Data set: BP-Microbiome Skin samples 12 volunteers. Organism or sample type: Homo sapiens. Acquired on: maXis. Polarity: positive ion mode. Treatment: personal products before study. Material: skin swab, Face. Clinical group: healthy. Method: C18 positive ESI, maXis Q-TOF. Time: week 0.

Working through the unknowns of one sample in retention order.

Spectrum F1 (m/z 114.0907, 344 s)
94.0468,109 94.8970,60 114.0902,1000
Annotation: Ion formula C6H12NO+; adduct and structure open. This scan alone may not settle the call.

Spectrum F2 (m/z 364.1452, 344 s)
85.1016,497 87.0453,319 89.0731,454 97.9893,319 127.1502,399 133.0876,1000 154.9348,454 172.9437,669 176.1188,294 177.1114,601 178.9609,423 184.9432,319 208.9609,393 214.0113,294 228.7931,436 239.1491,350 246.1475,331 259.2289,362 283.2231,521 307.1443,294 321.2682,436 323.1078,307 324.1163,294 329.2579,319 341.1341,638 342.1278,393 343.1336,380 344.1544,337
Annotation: Fragments with one fitting formula: 87.0453 C4H7O2+, 85.1016 C6H13+.

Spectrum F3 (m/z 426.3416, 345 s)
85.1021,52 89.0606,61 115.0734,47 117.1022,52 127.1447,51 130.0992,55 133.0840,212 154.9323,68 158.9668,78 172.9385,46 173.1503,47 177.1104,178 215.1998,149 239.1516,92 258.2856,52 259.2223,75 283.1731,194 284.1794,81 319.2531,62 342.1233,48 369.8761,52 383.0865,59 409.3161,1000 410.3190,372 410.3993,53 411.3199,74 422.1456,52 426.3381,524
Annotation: Losses from the precursor: NH3 to 409.3161. Fragments with one fitting formula: 117.1022 C5H13N2O+, 89.0606 C4H9O2+, 85.1021 C6H13+.

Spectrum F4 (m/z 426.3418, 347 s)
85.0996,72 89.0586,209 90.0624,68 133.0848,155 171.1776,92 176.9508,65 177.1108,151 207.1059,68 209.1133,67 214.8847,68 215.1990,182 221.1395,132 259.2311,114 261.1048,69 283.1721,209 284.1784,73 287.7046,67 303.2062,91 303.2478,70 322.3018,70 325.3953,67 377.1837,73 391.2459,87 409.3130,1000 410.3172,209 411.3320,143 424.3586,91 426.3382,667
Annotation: Losses from the precursor: NH3 to 409.3130. Fragments with one fitting formula: 89.0586 C4H9O2+, 85.0996 C6H13+. Possible markers: 89.0586 (polyethylene glycol unit).

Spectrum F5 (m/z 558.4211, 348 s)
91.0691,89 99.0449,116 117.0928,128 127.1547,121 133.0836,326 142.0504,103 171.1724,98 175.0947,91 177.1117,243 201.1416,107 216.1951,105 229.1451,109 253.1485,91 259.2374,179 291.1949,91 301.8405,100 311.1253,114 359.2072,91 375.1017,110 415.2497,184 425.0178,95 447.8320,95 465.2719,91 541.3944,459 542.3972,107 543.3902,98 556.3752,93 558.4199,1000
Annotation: Best ion formula, uncertain: C27H60NO10+. Another ion of the same compound would help confirm this.

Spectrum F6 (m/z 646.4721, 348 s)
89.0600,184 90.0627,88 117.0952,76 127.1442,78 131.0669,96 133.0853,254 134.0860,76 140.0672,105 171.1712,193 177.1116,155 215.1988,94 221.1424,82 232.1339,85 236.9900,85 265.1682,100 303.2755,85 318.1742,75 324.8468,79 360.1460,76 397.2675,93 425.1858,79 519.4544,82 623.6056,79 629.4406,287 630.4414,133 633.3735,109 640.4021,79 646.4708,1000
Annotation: Losses from the precursor: NH3 to 629.4406. Fragments with one fitting formula: 89.0600 C4H9O2+. Possible markers: 89.0600 (polyethylene glycol unit).

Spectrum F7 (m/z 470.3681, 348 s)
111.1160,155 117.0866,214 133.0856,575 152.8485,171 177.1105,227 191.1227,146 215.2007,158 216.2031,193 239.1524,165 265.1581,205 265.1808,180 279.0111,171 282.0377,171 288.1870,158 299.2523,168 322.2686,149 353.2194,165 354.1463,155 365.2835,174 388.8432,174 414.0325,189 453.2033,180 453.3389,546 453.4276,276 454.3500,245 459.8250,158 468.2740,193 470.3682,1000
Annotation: Ion formula C23H52NO8+; adduct and structure open. This scan alone may not settle the call.

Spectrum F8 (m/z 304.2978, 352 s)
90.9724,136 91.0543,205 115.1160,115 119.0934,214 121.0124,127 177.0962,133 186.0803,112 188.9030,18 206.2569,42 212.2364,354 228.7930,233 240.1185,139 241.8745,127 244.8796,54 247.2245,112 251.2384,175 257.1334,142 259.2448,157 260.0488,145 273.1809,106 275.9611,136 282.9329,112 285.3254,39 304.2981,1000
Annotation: Ion formula C21H38N+; adduct and structure open. This scan alone may not settle the call. Much of the strong signal is not assigned to this ion.

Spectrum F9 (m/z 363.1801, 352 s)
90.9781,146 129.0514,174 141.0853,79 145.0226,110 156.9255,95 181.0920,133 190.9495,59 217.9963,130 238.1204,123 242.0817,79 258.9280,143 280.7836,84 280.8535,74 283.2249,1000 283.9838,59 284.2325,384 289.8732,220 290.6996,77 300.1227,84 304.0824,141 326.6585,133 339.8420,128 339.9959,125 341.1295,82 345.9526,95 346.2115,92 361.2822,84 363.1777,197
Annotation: Best ion formula, uncertain: C15H32NaO6S+. This scan alone may not settle the call.

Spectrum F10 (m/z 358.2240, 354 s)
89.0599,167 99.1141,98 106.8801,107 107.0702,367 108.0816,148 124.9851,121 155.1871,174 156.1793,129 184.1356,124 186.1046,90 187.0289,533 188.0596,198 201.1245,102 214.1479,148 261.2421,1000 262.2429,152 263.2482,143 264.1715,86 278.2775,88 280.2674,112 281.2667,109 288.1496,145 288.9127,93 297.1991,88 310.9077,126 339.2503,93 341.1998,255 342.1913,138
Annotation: Best ion formula, uncertain: C15H36NO6S+. This scan alone may not settle the call.

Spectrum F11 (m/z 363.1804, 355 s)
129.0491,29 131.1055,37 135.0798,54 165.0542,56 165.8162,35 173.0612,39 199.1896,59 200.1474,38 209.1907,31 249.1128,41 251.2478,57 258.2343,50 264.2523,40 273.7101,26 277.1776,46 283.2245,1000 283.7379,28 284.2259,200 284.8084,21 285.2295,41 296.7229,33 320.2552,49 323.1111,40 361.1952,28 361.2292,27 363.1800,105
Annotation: Ion C15H32NaO6S+, likely [M+Na]+ of C15H32O6S; structure open. Confidence 0.81.
Peaks: 363.1800 = C15H32NaO6S+ precursor; 283.2245 = C15H32NaO3+ loss of SO3; 135.0798 = C9H11O+
Structure candidates for C15H32O6S [M+Na]+, most likely first: 2-(2-undecoxyethoxy)ethyl hydrogen sulfate, CCCCCCCCCCCOCCOCCOS(=O)(=O)O: 0.24; (3-dodecoxy-2-hydroxypropyl) hydrogen sulfate, CCCCCCCCCCCCOCC(O)COS(=O)(=O)O: 0.12; (2-dodecoxy-3-hydroxypropyl) hydrogen sulfate, CCCCCCCCCCCCOC(CO)COS(=O)(=O)O: 0.04; 2,3-dihydroxypentadecyl hydrogen sulfate, CCCCCCCCCCCCC(O)C(O)COS(=O)(=O)O: 0.03; not listed: 0.57

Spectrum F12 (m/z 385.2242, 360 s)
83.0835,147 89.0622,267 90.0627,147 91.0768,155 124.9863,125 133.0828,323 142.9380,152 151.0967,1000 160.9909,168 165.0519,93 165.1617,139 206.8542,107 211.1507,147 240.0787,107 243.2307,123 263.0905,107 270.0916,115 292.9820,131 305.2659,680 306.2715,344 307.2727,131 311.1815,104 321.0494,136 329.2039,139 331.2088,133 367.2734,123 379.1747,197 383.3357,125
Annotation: Ion formula C17H37O7S+; adduct and structure open. This scan alone may not settle the call.

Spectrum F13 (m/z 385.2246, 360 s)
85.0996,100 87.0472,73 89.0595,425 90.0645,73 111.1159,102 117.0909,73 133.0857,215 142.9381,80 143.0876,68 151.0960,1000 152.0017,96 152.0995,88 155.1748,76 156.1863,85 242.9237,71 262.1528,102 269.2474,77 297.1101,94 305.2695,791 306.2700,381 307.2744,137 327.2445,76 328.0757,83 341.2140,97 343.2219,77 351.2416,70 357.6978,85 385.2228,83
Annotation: [M+H]+ of C17H36O7S; a weak lead is 2-[2-(2-undecoxyethoxy)ethoxy]ethyl hydrogen sulfate, CCCCCCCCCCCOCCOCCOCCOS(=O)(=O)O or something close to it. Class: Organic sulfuric acids and derivatives. This scan alone may not settle the call. Confidence 0.57.
Peaks: 385.2228 = C17H37O7S+ precursor; 305.2695 = C17H37O4+ loss of SO3; 151.0960 = C6H15O4+; 143.0876 = C8H15S+; 133.0857 = C6H13O3+; 117.0909 = C6H13O2+; 111.1159 = C8H15+; 89.0595 = C4H9O2+; 85.0996 = C6H13+
Structure candidates for C17H36O7S [M+H]+, most likely first: 2-[2-(2-undecoxyethoxy)ethoxy]ethyl hydrogen sulfate, CCCCCCCCCCCOCCOCCOCCOS(=O)(=O)O: 0.57; not listed: 0.43

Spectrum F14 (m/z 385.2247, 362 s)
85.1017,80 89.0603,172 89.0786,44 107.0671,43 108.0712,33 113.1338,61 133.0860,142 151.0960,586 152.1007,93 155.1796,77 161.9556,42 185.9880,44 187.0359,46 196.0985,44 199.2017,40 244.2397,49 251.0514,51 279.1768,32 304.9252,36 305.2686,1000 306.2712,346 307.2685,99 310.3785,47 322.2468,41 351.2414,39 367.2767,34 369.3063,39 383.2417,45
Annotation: [M+H]+ of C17H36O7S; a weak lead is 2-[2-(2-undecoxyethoxy)ethoxy]ethyl hydrogen sulfate, CCCCCCCCCCCOCCOCCOCCOS(=O)(=O)O or something close to it. Confidence 0.58.
Peaks: 305.2686 = C17H37O4+ loss of SO3; 155.1796 = C11H23+; 151.0960 = C6H15O4+; 133.0860 = C6H13O3+; 113.1338 = C8H17+; 89.0603 = C4H9O2+; 85.1017 = C6H13+
Structure candidates for C17H36O7S [M+H]+, most likely first: 2-[2-(2-undecoxyethoxy)ethoxy]ethyl hydrogen sulfate, CCCCCCCCCCCOCCOCCOCCOS(=O)(=O)O: 0.58; not listed: 0.42

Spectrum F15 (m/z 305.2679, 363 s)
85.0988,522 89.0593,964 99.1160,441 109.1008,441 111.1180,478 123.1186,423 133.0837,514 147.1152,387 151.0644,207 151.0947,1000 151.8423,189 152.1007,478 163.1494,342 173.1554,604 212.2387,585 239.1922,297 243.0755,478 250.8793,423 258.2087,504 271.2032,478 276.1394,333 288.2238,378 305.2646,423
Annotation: Best ion formula, uncertain: C17H37O4+. Much of the strong signal is not assigned to this ion.

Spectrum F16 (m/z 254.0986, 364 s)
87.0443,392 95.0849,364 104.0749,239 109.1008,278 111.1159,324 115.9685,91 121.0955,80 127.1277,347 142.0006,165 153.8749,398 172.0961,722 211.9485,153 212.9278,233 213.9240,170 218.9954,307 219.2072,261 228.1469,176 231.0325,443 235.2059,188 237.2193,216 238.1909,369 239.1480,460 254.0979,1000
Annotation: Fragments with one fitting formula: 87.0443 C4H7O2+.

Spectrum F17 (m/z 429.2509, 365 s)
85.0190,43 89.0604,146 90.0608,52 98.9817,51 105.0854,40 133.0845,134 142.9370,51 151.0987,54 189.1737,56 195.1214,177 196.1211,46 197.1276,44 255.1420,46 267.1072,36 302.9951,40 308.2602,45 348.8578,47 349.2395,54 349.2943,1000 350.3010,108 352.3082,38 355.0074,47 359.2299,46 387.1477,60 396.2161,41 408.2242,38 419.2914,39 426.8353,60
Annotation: Ion C19H41O8S+, likely [M+H]+ of C19H40O8S; structure open. Class: Organic sulfuric acids and derivatives. This scan alone may not settle the call. Confidence 0.87.
Peaks: 349.2943 = C19H41O5+ loss of SO3; 349.2395 = C18H37O4S+ loss of CH4O4; 255.1420 = C10H23O7+ loss of C9H18OS; 133.0845 = C6H13O3+; 89.0604 = C4H9O2+
Structure candidates for C19H40O8S [M+H]+, most likely first: CCCCCCCCCCCOCCOCCOCCOCCOS(=O)(=O)O: 0.43; not listed: 0.57

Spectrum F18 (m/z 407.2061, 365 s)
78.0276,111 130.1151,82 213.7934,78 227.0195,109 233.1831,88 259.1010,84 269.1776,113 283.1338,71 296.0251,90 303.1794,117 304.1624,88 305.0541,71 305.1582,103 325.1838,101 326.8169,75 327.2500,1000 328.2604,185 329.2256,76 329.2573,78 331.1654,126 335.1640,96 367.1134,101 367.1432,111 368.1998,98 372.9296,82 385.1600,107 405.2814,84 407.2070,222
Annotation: Ion C17H36NaO7S+, likely [M+Na]+ of C17H36O7S; structure open. This scan alone may not settle the call. Confidence 0.86.
Peaks: 407.2070 = C17H36NaO7S+ precursor; 327.2500 = C17H36NaO4+ loss of SO3; 305.1582 = C12H26NaO7+ loss of C5H10S; 283.1338 = C15H23O3S+ loss of C2H13NaO4
Structure candidates for C17H36O7S [M+Na]+, most likely first: 2-[2-(2-undecoxyethoxy)ethoxy]ethyl hydrogen sulfate, CCCCCCCCCCCOCCOCCOCCOS(=O)(=O)O: 0.38; not listed: 0.62

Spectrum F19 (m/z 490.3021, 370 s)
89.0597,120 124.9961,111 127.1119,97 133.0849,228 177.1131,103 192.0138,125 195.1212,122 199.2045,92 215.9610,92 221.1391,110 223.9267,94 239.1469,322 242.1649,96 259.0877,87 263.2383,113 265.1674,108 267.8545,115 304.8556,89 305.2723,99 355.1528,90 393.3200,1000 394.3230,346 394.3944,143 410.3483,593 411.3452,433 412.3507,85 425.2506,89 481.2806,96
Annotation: Ion C21H48NO9S+, likely [M+NH4]+ of C21H44O9S; structure open. Class: Organic sulfuric acids and derivatives. This scan alone may not settle the call. Confidence 0.87.
Peaks: 393.3200 = C21H45O6+ loss of H3NO3S; 263.2383 = C18H31O+; 221.1391 = C10H21O5+; 199.2045 = C13H27O+; 177.1131 = C8H17O4+; 133.0849 = C6H13O3+; 127.1119 = C8H15O+; 89.0597 = C4H9O2+
Structure candidates for C21H44O9S [M+NH4]+, most likely first: CCCCCCCCCCCOCCOCCOCCOCCOCCOS(=O)(=O)O (in silico): 0.14; not listed: 0.86
